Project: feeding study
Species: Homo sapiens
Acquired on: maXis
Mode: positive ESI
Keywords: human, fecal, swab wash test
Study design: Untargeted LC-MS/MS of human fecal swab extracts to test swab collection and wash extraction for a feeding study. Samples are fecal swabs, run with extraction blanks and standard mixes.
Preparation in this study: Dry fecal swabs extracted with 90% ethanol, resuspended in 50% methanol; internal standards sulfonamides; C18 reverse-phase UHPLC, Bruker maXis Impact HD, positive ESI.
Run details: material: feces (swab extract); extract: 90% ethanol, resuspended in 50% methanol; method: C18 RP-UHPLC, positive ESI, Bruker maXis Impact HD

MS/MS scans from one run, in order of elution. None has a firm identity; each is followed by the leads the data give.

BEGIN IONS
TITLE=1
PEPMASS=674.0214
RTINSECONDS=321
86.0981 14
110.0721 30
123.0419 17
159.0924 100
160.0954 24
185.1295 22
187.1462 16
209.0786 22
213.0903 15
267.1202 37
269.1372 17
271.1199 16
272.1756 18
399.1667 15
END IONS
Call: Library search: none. Formula: undetermined.

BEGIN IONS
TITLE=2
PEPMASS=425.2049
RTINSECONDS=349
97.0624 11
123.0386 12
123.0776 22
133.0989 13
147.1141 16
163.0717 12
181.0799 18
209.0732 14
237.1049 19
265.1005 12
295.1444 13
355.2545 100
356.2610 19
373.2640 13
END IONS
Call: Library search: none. Formula: undetermined.

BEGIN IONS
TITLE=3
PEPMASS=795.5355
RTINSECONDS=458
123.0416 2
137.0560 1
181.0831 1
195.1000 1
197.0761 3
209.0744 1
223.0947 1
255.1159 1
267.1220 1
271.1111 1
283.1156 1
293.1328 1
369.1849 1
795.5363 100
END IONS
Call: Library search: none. Formula: undetermined.

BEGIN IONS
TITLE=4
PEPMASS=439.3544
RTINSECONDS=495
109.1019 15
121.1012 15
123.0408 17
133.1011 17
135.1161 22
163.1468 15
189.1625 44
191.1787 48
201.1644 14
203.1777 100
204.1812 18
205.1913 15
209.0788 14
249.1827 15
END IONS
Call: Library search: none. Formula: undetermined. Low-mass fragments fit 133.1011 C10H13+, 121.1012 C9H13+, 109.1019 C8H13+.
